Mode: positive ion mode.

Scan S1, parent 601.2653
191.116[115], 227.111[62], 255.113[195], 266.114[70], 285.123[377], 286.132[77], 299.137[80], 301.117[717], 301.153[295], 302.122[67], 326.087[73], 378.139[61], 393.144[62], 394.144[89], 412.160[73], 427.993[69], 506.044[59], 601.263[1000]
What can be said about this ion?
Likely formula C33H36N4O7 ([M+H]+, ion C33H37N4O7+). A better scan would help confirm this. RT 2.9 min.
Peak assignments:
  227.111: C8H19O7+
  255.113: C15H15N2O2+
  266.114: C12H16N3O4+
  285.123: C16H17N2O3+
  601.263: precursor

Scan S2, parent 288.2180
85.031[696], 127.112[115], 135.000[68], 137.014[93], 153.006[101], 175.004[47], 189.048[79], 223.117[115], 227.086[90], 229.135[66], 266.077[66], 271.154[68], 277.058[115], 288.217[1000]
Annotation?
Ion formula probably C15H30NO4+. RT 3.1 min.

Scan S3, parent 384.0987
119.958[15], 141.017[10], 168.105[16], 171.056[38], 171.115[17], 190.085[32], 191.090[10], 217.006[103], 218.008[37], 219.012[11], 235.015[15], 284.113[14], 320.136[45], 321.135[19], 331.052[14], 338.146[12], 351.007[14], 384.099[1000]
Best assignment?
[M+Na]+ of C17H19N3O4S; best candidate, uncertain: Omeprazole sulfone, COc1ccc2nc(S(=O)(=O)Cc3ncc(C)c(OC)c3C)[nH]c2c1. Another ion of the same compound would help confirm this. RT 3.0 min.
Peak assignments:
  320.136: C17H19N3NaO2+ loss of O2S
  384.099: precursor

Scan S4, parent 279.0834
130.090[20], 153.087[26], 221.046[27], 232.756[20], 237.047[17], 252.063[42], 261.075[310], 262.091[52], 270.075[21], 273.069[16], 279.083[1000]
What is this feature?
Ion formula probably C12H16NaO6+. A better scan would help confirm this. RT 2.7 min.
Peak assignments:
  261.075: C12H14NaO5+ loss of H2O
  279.083: precursor

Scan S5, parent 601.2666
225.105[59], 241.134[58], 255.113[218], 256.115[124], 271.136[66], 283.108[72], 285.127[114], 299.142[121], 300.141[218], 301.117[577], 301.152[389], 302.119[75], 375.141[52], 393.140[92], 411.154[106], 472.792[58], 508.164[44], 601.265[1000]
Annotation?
Likely formula C33H36N4O7 ([M+H]+, ion C33H37N4O7+). Likely class: Tetrapyrroles and derivatives. RT 2.9 min.
Peak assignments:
  225.105: C14H13N2O+
  241.134: C15H17N2O+
  255.113: C15H15N2O2+
  283.108: C16H15N2O3+
  285.127: C21H17O+
  300.141: C21H18NO+
  411.154: C22H23N2O6+ loss of C11H14N2O
  601.265: precursor

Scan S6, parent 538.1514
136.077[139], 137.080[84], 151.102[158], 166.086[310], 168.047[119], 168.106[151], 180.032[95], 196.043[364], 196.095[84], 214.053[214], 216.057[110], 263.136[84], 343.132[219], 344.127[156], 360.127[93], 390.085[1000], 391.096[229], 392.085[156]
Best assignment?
[M+H]+ of C23H27N3O10S; probably COc1ccc2nc(S(=O)Cc3ncc(COC4OC(C(=O)O)C(O)C(O)C4O)c(OC)c3C)[nH]c2c1 or a near isomer. Likely class: Benzimidazoles. RT 2.5 min.
Possible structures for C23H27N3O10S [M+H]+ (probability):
  COc1ccc2nc(S(=O)Cc3ncc(COC4OC(C(=O)O)C(O)C(O)C4O)c(OC)c3C)[nH]c2c1 (0.79)
  other (0.21)
Peak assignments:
  136.077: C8H10NO+
  137.080: C5H13O4+
  166.086: C9H12NO2+
  168.047: C8H10NOS+
  180.032: C5H10NO4S+
  196.095: C10H14NO3+
  214.053: C9H12NO3S+

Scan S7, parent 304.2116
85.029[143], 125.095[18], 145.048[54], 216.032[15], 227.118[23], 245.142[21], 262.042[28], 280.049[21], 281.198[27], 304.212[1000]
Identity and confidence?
Composition C15H30NO5+; not identified further. Likely class: Fatty Acyls. A better scan would help confirm this. RT 2.7 min.
Peak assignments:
  85.029: C4H5O2+
  125.095: C8H13O+ loss of C7H17NO4
  145.048: C6H9O4+ loss of C9H21NO
  304.212: precursor

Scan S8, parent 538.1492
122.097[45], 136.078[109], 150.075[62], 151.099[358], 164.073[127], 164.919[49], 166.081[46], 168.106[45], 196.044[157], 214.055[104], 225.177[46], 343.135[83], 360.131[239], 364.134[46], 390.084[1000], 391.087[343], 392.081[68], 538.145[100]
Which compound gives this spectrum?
Tentatively COc1ccc2nc(S(=O)Cc3ncc(COC4OC(C(=O)O)C(O)C(O)C4O)c(OC)c3C)[nH]c2c1 or a related isomer (C23H27N3O10S, [M+H]+). Likely class: Benzimidazoles. RT 2.5 min.
Possible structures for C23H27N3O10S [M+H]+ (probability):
  COc1ccc2nc(S(=O)Cc3ncc(COC4OC(C(=O)O)C(O)C(O)C4O)c(OC)c3C)[nH]c2c1 (0.54)
  other (0.46)
Peak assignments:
  122.097: C8H12N+
  136.078: C5H14NOS+
  150.075: C5H12NO4+
  164.073: C6H14NO2S+
  166.081: C4H12N3O4+
  538.145: precursor

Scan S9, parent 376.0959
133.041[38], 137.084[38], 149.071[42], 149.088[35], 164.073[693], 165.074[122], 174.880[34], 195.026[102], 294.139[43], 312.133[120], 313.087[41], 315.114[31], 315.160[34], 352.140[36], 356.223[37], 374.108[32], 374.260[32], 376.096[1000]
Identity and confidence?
Tentative formulas, best first: C17H18N3O5S+, score 0.44. RT 3.2 min.

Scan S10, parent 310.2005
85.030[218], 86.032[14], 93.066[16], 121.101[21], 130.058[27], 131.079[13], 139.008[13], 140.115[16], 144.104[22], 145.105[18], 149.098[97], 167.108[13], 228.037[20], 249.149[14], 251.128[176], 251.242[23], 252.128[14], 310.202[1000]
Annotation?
Composition C17H28NO4+; not identified further. A better scan would help confirm this. RT 3.1 min.
Peak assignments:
  85.030: C4H5O2+
  121.101: C9H13+ loss of C8H15NO4
  144.104: C7H14NO2+ loss of C10H14O2
  167.108: C10H15O2+ loss of C7H13NO2
  249.149: C15H21O3+ loss of C2H7NO
  251.128: C14H19O4+ loss of C3H9N
  310.202: precursor

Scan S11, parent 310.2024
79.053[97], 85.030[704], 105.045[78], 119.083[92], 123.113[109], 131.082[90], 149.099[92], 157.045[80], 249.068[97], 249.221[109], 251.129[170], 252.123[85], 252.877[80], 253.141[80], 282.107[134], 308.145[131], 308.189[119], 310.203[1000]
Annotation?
Likely formula C17H27NO4 ([M+H]+, ion C17H28NO4+). RT 3.0 min.

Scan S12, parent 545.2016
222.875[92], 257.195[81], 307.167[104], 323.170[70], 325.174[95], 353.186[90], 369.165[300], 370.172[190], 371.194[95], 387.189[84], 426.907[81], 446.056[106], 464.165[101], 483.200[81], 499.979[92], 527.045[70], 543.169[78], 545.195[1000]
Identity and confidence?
Ion formula probably C26H34NaO11+. RT 3.2 min.
Peak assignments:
  323.170: C14H27O8+
  325.174: C19H26NaO3+
  369.165: C20H26NaO5+ loss of C6H8O6
  483.200: C25H32NaO8+ loss of CH2O3
  545.195: precursor

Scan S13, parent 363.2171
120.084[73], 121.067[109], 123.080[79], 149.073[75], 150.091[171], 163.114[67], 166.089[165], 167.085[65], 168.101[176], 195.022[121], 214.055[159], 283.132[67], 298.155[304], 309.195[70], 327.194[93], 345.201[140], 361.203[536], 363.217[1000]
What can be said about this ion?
Composition C21H31O5+; not identified further. A better scan would help confirm this. RT 3.2 min.

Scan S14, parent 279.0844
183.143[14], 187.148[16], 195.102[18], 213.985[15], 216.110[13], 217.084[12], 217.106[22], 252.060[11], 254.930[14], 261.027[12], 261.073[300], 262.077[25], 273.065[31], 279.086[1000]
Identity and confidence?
Ion formula probably C12H16NaO6+. A better scan would help confirm this. RT 2.7 min.
Peak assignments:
  195.102: C11H15O3+ loss of CHNaO3
  261.073: C12H14NaO5+ loss of H2O
  279.086: precursor

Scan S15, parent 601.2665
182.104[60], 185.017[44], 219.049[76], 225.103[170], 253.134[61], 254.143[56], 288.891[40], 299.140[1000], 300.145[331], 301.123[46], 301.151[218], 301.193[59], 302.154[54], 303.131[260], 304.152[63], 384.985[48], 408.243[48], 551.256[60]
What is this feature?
Ion formula probably C33H37N4O7+. A better scan would help confirm this. RT 3.4 min.
Peak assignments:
  182.104: C6H16NO5+
  225.103: C14H13N2O+
  253.134: C16H17N2O+
  301.123: C21H17O2+
  301.151: C12H21N4O5+
  551.256: C29H35N4O7+ loss of C4H2

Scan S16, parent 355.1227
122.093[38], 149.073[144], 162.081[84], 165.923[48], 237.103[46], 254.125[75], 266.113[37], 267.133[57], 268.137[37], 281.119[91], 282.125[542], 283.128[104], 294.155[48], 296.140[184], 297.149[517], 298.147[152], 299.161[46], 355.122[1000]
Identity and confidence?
Ion formula probably C18H19N4O2S+. RT 2.9 min.
Peak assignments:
  282.125: C16H16N3O2+ loss of C2H3NS
  296.140: C17H18N3O2+ loss of CHNS
  355.122: precursor

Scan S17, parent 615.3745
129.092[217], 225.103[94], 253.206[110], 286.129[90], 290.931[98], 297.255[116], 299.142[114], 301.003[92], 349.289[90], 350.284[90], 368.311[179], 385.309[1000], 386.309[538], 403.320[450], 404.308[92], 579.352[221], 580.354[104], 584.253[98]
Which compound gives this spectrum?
Ion formula probably C32H55O11+. Likely class: Steroids and steroid derivatives. RT 3.4 min.
Peak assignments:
  129.092: C7H13O2+
  297.255: C22H33+
  299.142: C22H19O+
  385.309: C26H41O2+
  403.320: C26H43O3+
  579.352: C32H51O9+ loss of 2 H2O

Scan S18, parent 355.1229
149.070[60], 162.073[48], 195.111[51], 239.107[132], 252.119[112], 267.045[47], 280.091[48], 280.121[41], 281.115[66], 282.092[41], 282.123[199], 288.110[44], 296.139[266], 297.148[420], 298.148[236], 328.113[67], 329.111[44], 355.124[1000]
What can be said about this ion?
Neutral losses: HCN to 328.113, C2H5NO2 to 280.091. RT 2.9 min.

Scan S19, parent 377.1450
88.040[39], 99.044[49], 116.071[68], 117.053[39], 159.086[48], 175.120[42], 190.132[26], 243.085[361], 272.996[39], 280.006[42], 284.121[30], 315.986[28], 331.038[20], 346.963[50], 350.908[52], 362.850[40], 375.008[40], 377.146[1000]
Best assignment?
[M+H]+ of C17H20N4O6; probably Riboflavin, Cc1cc2nc3c(=O)[nH]c(=O)nc-3n(CC(O)C(O)C(O)CO)c2cc1C or a near isomer. RT 2.4 min.
Possible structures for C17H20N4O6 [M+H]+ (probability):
  Riboflavin, Cc1cc2nc3c(=O)[nH]c(=O)nc-3n(CC(O)C(O)C(O)CO)c2cc1C (0.42)
  Cc1ccc2c(nc3c(=O)[nH]c(=O)nc-3n2CC(O)C(O)C(O)CO)c1C (0.05)
  other (0.53)
Peak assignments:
  88.040: C3H6NO2+
  99.044: C5H7O2+
  116.071: C5H10NO2+
  284.121: C12H18N3O5+ loss of C5H3NO
  377.146: precursor

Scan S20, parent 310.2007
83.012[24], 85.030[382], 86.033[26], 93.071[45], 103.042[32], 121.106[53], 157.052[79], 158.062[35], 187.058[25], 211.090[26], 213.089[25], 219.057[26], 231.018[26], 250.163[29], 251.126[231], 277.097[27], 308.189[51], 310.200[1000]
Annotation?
Likely formula C17H27NO4 ([M+H]+, ion C17H28NO4+). Likely class: Fatty Acyls. RT 3.0 min.
Peak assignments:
  83.012: C4H3O2+
  85.030: C4H5O2+
  93.071: C7H9+
  158.062: C10H8NO+ loss of C7H20O3
  251.126: C14H19O4+ loss of C3H9N
  310.200: precursor

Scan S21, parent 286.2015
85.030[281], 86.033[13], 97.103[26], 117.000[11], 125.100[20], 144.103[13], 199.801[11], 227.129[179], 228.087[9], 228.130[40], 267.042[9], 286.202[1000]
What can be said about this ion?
Composition C15H28NO4+; not identified further. Likely class: Fatty Acyls. A better scan would help confirm this. RT 2.9 min.
Peak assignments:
  85.030: C4H5O2+
  97.103: C7H13+ loss of C8H15NO4
  144.103: C7H14NO2+ loss of C8H14O2
  227.129: C12H19O4+ loss of C3H9N
  286.202: precursor

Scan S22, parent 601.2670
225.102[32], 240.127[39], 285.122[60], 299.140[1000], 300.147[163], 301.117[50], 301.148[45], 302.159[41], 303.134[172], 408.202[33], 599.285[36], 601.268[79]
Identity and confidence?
Likely formula C33H36N4O7 ([M+H]+, ion C33H37N4O7+). Likely class: Tetrapyrroles and derivatives. RT 3.3 min.
Peak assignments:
  302.159: C14H24NO6+
  601.268: precursor

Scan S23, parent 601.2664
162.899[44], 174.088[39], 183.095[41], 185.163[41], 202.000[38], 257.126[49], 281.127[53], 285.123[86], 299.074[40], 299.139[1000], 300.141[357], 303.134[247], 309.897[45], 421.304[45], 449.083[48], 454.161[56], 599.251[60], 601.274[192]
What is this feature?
Likely formula C33H36N4O7 ([M+H]+, ion C33H37N4O7+). Likely class: Tetrapyrroles and derivatives. RT 3.3 min.
Peak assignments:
  185.163: C10H21N2O+
  299.139: C17H19N2O3+
  303.134: C16H19N2O4+

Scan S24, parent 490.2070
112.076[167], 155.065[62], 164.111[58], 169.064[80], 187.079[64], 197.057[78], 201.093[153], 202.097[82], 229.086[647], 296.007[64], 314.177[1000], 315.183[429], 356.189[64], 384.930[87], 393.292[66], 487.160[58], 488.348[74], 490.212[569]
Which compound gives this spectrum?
Likely formula C25H31NO9 ([M+H]+, ion C25H32NO9+). Likely class: Organooxygen compounds. RT 3.2 min.
Possible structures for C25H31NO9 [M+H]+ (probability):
  COc1cc(C=CC=CC=CC(=O)N2CCCCC2)ccc1OC1OC(C(=O)O)C(O)C(O)C1O (in silico) (0.12)
  other (0.88)
Peak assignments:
  112.076: C6H10NO+
  169.064: C12H9O+
  201.093: C13H13O2+
  229.086: C14H13O3+
  296.007: C11H6NO9+ loss of C14H26
  314.177: C19H24NO3+ loss of C6H8O6
  490.212: precursor

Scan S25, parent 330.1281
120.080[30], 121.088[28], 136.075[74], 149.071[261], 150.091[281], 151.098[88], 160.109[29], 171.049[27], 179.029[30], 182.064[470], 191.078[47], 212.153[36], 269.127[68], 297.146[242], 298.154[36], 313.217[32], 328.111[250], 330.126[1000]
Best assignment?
[M+H]+ of C17H19N3O2S, probably Ufiprazole, COc1ccc2nc(SCc3ncc(C)c(OC)c3C)[nH]c2c1. RT 2.9 min.
Possible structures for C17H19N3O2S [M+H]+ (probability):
  Ufiprazole, COc1ccc2nc(SCc3ncc(C)c(OC)c3C)[nH]c2c1 (0.88)
  other (0.12)
Peak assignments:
  120.080: C8H10N+
  136.075: C8H10NO+ from *c1ncc(C)c(OC)c1C
  149.071: C8H9N2O+ from *c1nc2ccc(OC)cc2[nH]1
  150.091: C9H12NO+ from *Cc1ncc(C)c(OC)c1C
  160.109: C6H14N3O2+ loss of C11H6S
  171.049: C8H11O2S+ loss of C9H9N3
  179.029: C8H7N2OS+ from *Sc1nc2ccc(OC)cc2[nH]1
  182.064: C9H12NOS+ from *SCc1ncc(C)c(OC)c1C
  269.127: C16H17N2O2+ loss of CH3NS
  298.154: C17H20N3O2+ loss of S
  330.126: precursor

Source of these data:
Species: Homo sapiens
MS platform: maXis
Preparation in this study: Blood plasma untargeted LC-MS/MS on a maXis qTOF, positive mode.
Time: 360 min after dosing
Method: LC-MS/MS positive mode maXis
Material: blood plasma
Treatment: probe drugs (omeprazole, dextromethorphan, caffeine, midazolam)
Clinical group: after antibiotics
Study: INN - Drug Metabolism Blood
